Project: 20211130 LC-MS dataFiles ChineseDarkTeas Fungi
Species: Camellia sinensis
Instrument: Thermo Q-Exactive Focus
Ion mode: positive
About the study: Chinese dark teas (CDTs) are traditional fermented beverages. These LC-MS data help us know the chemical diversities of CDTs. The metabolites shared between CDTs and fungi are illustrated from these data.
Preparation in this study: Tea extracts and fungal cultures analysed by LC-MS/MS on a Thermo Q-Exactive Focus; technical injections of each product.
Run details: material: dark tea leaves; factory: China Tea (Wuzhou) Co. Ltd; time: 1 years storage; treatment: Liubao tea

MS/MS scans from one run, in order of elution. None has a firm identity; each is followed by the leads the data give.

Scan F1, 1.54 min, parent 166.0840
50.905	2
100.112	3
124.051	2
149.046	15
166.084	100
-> Likely siloxane background ion.

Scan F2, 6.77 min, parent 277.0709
84.960	43
91.055	13	C7H7+
93.070	14	C7H9+
102.970	7
119.049	6	C8H7O+
137.060	28	C8H9O2+
147.044	18	C9H7O2+
193.050	32	C10H9O4+ (C4H4O2 lost)
212.947	25
230.957	27
231.065	7	C13H11O4+ (CH2O2 lost)
233.081	13	C13H13O4+ (CO2 lost)
235.060	40	C12H11O5+ (C2H2O lost)
277.071	100	C14H13O6+ precursor
-> Best ion formula, uncertain: C14H13O6+. Another ion of the same compound would help confirm this.

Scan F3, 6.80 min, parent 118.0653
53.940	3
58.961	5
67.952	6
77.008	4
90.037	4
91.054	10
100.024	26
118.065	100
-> Best ion formula, uncertain: C8H8N+.

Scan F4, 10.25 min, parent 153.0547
53.039	8	C4H5+
77.039	10	C6H5+ (C2H4O3 lost)
79.054	26	C6H7+ (C2H2O3 lost)
95.049	25	C6H7O+ (C2H2O2 lost)
102.022	20
105.045	27
107.001	11
107.049	83	C7H7O+ (CH2O2 lost)
111.968	11
120.033	9
125.060	45	C7H9O2+ (CO lost)
130.017	18
135.044	16	C8H7O2+ (H2O lost)
153.055	100	C8H9O3+ precursor
-> Likely formula C8H8O3 ([M+H]+, ion C8H9O3+).

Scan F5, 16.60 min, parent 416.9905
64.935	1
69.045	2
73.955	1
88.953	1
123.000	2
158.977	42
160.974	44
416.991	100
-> Likely inorganic or metal-containing ion.

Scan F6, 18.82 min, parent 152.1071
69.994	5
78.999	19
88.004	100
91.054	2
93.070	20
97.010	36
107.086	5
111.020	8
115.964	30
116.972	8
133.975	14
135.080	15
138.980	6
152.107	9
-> Best ion formula, uncertain: C9H14NO+. Some main peaks are unassigned, so the spectrum may be mixed.

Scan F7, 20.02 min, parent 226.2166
55.055	26	C4H7+
67.055	15	C5H7+
69.070	42	C5H9+
81.070	30	C6H9+
83.086	22	C6H11+
95.086	22	C7H11+
107.086	15	C8H11+
116.972	30
117.980	35
161.970	45
184.986	15
191.180	25	C14H23+ (H2O + NH3 lost)
209.190	21	C14H25O+ (NH3 lost)
226.217	100	C14H28NO+ precursor
-> Best ion formula, uncertain: C14H28NO+.

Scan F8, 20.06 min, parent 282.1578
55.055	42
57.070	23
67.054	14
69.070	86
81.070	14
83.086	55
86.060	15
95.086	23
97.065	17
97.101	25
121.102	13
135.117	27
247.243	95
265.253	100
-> Low-mass fragments fit 135.117 C10H15+, 121.102 C9H13+, 97.101 C7H13+, 97.065 C6H9O+, 95.086 C7H11+, 86.060 C4H8NO+, 83.086 C6H11+, 81.070 C6H9+, 69.070 C5H9+, 67.054 C5H7+, 57.070 C4H9+, 55.055 C4H7+.

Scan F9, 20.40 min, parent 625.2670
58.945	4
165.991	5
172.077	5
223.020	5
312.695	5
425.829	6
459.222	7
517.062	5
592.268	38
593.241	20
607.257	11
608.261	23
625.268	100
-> Mass differences fit H2O to 607.257, CH4O to 593.241.
